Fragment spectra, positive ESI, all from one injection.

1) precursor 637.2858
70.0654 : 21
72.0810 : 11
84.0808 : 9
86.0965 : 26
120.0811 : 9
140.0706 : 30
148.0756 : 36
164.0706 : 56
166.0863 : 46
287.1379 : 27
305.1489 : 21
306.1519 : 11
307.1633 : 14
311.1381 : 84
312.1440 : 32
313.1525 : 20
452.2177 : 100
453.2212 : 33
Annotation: Best ion formula, uncertain: C33H41N4O9+. Eluted at 149 s.

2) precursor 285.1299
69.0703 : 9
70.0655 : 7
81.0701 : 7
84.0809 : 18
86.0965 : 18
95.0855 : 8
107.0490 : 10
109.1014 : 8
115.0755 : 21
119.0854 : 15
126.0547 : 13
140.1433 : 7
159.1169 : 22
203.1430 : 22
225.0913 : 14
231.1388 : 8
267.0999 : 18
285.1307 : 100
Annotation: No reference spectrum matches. Formula: undetermined. Fragments with one fitting formula: 159.1169 C12H15+, 119.0854 C9H11+, 115.0755 C6H11O2+, 84.0809 C5H10N+, 69.0703 C5H9+. Often a marker: 84.0809 (lysine or pipecolate immonium); isomers are possible. Eluted at 149 s.

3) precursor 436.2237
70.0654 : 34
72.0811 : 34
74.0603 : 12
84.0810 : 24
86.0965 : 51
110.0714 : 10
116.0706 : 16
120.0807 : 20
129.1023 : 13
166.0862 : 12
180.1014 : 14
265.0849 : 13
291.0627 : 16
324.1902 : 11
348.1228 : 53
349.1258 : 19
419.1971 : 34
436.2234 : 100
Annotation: Likely formula C25H29N3O4 ([M+H]+, ion C25H30N3O4+). Eluted at 150 s.
Chance of each structure for C25H29N3O4 [M+H]+: 0.22 Cadabicine, O=C1C=Cc2ccc(O)c(c2)Oc2ccc(cc2)C=CC(=O)NCCCNCCCCN1; 0.06 O=C1C=Cc2ccc(cc2)Oc2cc(ccc2O)C=CC(=O)NCCCNCCCCN1 (in silico); 0.72 other

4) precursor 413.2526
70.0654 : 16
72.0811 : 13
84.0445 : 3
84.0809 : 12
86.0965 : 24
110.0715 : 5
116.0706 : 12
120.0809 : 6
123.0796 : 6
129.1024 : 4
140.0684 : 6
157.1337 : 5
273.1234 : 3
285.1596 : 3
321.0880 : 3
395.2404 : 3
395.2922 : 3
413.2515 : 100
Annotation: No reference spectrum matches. Formula: undetermined. Fragments with one fitting formula: 116.0706 C5H10NO2+, 86.0965 C5H12N+, 84.0809 C5H10N+, 72.0811 C4H10N+, 70.0654 C4H8N+. Often a marker: 86.0965 (leucine or isoleucine immonium), 84.0809 (lysine or pipecolate immonium), 70.0654 (proline immonium); isomers are possible. Eluted at 150 s.

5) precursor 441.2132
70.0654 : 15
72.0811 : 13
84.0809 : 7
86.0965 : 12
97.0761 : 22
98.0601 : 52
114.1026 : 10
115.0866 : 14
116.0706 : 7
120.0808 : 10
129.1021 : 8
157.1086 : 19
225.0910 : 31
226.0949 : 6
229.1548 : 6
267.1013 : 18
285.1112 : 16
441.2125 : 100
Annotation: Likely formula C23H28N4O5 ([M+H]+, ion C23H29N4O5+). Eluted at 150 s.
Chance of each structure for C23H28N4O5 [M+H]+: 0.13 N=C(N)NCCCCNC(=O)C1c2cc(CCC(=O)O)ccc2OC1c1ccc(O)cc1 (in silico); 0.03 N=C(N)NCCCCNC(=O)C1C(c2ccc(O)cc2)C(C(=O)O)C1c1ccc(O)cc1 (in silico); 0.84 other

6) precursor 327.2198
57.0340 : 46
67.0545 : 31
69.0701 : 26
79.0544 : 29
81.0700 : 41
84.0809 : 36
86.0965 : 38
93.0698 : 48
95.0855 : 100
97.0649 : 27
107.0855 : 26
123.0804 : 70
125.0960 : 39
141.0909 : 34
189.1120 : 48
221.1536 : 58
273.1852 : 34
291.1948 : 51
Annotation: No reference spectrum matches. Formula: undetermined. Fragments with one fitting formula: 95.0855 C7H11+, 93.0698 C7H9+, 86.0965 C5H12N+, 81.0700 C6H9+, 57.0340 C3H5O+. Often a marker: 86.0965 (leucine or isoleucine immonium); isomers are possible. Eluted at 151 s.

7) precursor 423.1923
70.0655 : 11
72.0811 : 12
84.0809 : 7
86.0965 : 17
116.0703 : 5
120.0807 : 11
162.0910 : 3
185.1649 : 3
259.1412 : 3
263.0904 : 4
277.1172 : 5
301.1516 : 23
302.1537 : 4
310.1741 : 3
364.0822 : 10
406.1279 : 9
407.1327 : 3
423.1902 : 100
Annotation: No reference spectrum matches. Formula: undetermined. Fragments with one fitting formula: 120.0807 C8H10N+, 86.0965 C5H12N+, 84.0809 C5H10N+, 72.0811 C4H10N+, 70.0655 C4H8N+. Often a marker: 120.0807 (phenylalanine immonium), 86.0965 (leucine or isoleucine immonium), 84.0809 (lysine or pipecolate immonium); isomers are possible. Eluted at 152 s.

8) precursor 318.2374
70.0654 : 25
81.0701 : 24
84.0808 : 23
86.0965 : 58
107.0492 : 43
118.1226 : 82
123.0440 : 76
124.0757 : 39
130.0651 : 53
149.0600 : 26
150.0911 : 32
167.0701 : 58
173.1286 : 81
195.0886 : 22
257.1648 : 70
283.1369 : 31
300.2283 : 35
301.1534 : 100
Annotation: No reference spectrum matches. Formula: undetermined. Precursor loses H2O to 300.2283. Fragments with one fitting formula: 118.1226 C6H16NO+, 86.0965 C5H12N+, 84.0808 C5H10N+, 81.0701 C6H9+, 70.0654 C4H8N+. Often a marker: 86.0965 (leucine or isoleucine immonium), 84.0808 (lysine or pipecolate immonium), 70.0654 (proline immonium); isomers are possible. Eluted at 152 s.

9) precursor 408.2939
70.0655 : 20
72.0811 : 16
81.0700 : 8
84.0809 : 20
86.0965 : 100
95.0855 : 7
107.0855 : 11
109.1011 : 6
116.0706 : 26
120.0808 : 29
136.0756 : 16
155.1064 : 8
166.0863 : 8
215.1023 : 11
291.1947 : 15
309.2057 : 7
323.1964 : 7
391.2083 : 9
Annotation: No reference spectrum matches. Formula candidates: C20H42NO7+ (85% of fragment height). Fragments with one fitting formula: 120.0808 C8H10N+, 116.0706 C5H10NO2+, 86.0965 C5H12N+, 84.0809 C5H10N+, 70.0655 C4H8N+. Often a marker: 120.0808 (phenylalanine immonium), 86.0965 (leucine or isoleucine immonium), 84.0809 (lysine or pipecolate immonium); isomers are possible. Eluted at 152 s.

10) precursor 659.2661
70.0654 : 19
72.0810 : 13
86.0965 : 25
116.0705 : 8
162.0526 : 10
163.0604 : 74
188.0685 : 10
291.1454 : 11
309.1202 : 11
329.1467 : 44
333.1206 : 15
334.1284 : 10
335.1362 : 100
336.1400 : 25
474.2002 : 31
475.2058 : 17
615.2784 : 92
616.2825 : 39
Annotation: Best ion formula, uncertain: C33H40N4NaO9+. Class: Tetrapyrroles and derivatives. Eluted at 154 s.

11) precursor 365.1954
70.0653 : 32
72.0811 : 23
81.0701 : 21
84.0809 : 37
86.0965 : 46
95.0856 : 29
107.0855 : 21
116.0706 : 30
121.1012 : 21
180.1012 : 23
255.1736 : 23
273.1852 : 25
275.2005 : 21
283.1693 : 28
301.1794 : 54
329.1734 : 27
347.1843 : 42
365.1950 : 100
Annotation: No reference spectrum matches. Formula candidates: C21H25N4O2+ (91% of fragment height). Precursor loses H2O to 347.1843, 2 H2O to 329.1734, CH2O2 + H2O to 301.1794. Fragments with one fitting formula: 116.0706 C5H10NO2+, 95.0856 C7H11+, 86.0965 C5H12N+, 84.0809 C5H10N+, 70.0653 C4H8N+. Often a marker: 86.0965 (leucine or isoleucine immonium), 84.0809 (lysine or pipecolate immonium), 70.0653 (proline immonium); isomers are possible. Eluted at 154 s.

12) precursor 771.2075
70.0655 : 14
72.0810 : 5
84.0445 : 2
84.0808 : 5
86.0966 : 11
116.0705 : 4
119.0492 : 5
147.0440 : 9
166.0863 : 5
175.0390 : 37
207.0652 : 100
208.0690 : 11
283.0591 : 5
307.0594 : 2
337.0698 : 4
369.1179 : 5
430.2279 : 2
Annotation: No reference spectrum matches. Formula: undetermined. Fragments with one fitting formula: 86.0966 C5H12N+, 70.0655 C4H8N+. Eluted at 154 s.

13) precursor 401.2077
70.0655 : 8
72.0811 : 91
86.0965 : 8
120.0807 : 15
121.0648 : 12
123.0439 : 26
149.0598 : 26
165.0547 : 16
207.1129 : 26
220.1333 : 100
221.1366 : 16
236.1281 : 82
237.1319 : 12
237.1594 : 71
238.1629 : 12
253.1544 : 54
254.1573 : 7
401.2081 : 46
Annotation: Likely formula C22H28N2O5 ([M+H]+, ion C22H29N2O5+). Eluted at 154 s.
Chance of each structure for C22H28N2O5 [M+H]+: 0.09 O=C(CCc1ccc(O)cc1)NCCCCNC(=O)CCc1ccc(O)c(O)c1 (in silico); 0.03 O=C(CCc1cccc(O)c1)NCCCCNC(=O)CCc1ccc(O)c(O)c1 (in silico); 0.88 other

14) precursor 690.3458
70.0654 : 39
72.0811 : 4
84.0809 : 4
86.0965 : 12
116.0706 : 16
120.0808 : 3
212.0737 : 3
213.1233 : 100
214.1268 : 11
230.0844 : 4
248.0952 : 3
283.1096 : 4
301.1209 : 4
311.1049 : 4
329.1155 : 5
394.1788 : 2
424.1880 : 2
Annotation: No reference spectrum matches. Formula: undetermined. Fragments with one fitting formula: 116.0706 C5H10NO2+, 86.0965 C5H12N+, 70.0654 C4H8N+. Often a marker: 70.0654 (proline immonium); isomers are possible. Eluted at 155 s.

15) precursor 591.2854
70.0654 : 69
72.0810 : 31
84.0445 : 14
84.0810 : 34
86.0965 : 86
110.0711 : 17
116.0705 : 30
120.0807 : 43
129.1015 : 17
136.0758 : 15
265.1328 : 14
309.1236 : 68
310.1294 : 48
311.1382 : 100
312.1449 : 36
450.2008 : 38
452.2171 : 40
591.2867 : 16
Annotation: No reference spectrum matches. Formula: undetermined. Fragments with one fitting formula: 120.0807 C8H10N+, 86.0965 C5H12N+, 84.0810 C5H10N+, 72.0810 C4H10N+, 70.0654 C4H8N+. Often a marker: 120.0807 (phenylalanine immonium), 86.0965 (leucine or isoleucine immonium), 84.0810 (lysine or pipecolate immonium); isomers are possible. Eluted at 155 s.

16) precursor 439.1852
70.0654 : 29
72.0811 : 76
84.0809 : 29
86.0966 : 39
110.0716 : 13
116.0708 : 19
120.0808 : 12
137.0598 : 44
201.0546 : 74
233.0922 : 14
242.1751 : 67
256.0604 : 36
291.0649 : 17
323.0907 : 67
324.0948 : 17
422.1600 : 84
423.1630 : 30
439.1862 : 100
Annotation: Likely formula C24H26N2O6 ([M+H]+, ion C24H27N2O6+). A better scan would help confirm this. Eluted at 155 s.

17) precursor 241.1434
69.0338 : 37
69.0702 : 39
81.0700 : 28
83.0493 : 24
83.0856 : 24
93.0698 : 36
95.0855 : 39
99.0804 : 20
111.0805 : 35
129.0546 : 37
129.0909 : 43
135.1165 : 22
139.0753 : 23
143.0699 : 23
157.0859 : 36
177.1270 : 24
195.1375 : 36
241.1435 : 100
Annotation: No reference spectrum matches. Formula: undetermined. Precursor loses CH2O2 to 195.1375, CH2O2 + H2O to 177.1270, C6H10O4 to 95.0855. Fragments with one fitting formula: 95.0855 C7H11+, 93.0698 C7H9+, 81.0700 C6H9+, 69.0702 C5H9+, 69.0338 C4H5O+. Eluted at 156 s.

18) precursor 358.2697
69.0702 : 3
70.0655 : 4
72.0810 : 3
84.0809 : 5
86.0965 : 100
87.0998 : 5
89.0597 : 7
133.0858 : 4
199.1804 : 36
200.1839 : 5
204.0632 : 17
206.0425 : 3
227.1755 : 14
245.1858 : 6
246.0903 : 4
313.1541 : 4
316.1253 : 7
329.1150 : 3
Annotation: [M+H]+ of C18H35N3O4; a weak lead is Leu-Leu-Ile, CCC(C)C(NC(=O)C(CC(C)C)NC(=O)C(N)CC(C)C)C(=O)O or something close to it. Eluted at 156 s.

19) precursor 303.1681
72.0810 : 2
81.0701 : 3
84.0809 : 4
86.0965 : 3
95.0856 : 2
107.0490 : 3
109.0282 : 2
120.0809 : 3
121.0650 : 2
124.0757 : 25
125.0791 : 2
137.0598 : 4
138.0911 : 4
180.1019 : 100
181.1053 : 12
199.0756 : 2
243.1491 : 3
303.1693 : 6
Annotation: Best ion formula, uncertain: C17H23N2O3+. Eluted at 156 s.

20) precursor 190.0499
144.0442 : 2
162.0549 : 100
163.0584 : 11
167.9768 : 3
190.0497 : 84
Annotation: [M+H]+ of C10H7NO3, probably Kynurenic acid, O=C(O)c1cc(=O)c2ccccc2[nH]1. Class: Quinolines and derivatives. Eluted at 156 s.
Chance of each structure for C10H7NO3 [M+H]+: 0.79 Kynurenic acid, O=C(O)c1cc(=O)c2ccccc2[nH]1; 0.05 8-hydroxy-2-quinolinecarboxylic acid, O=C(O)c1ccc2cccc(O)c2n1; 0.16 other

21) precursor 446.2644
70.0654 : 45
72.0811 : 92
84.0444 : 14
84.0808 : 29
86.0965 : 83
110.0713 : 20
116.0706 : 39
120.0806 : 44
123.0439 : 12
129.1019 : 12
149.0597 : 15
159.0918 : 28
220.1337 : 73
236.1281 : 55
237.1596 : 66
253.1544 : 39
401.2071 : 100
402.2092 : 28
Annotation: Best ion formula, uncertain: C24H36N3O5+. Eluted at 156 s.

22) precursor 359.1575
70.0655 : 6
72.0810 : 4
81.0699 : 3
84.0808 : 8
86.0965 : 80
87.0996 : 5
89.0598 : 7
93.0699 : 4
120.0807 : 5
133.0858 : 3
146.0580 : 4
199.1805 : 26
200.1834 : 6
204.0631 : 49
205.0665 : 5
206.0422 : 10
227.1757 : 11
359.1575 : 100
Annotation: Best ion formula, uncertain: C17H24N2NaO5+. A better scan would help confirm this. Eluted at 157 s.

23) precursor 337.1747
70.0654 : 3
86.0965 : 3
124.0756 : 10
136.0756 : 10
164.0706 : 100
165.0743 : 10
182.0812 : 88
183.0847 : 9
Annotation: Likely formula C17H24N2O5 ([M+H]+, ion C17H25N2O5+). A better scan would help confirm this. Eluted at 157 s.

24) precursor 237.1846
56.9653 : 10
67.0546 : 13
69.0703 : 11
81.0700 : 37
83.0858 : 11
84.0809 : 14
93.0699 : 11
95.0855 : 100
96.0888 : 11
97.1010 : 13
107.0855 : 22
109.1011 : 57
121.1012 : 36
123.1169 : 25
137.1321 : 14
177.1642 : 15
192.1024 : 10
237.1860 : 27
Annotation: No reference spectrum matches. Formula: undetermined. Precursor loses C2H4O2 to 177.1642. Fragments with one fitting formula: 123.1169 C9H15+, 109.1011 C8H13+, 107.0855 C8H11+, 95.0855 C7H11+, 81.0700 C6H9+. Eluted at 158 s.

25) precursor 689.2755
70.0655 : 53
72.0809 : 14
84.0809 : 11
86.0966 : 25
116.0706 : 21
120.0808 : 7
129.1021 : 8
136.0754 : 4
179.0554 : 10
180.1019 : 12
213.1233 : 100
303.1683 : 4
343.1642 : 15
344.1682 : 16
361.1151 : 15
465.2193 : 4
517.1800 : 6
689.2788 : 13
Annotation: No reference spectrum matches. Formula: undetermined. Fragments with one fitting formula: 116.0706 C5H10NO2+, 86.0966 C5H12N+, 84.0809 C5H10N+, 72.0809 C4H10N+, 70.0655 C4H8N+. Often a marker: 86.0966 (leucine or isoleucine immonium), 70.0655 (proline immonium); isomers are possible. Eluted at 158 s.

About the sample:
Organism: Mus musculus
MS platform: Q Exactive
Preparation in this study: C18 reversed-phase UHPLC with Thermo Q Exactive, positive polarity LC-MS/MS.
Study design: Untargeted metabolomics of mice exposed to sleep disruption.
Strain: C57BL/6N
Method: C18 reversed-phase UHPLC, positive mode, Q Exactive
Treatment: sleep disruption (group not specified)
Data set: ONR MouseStudy
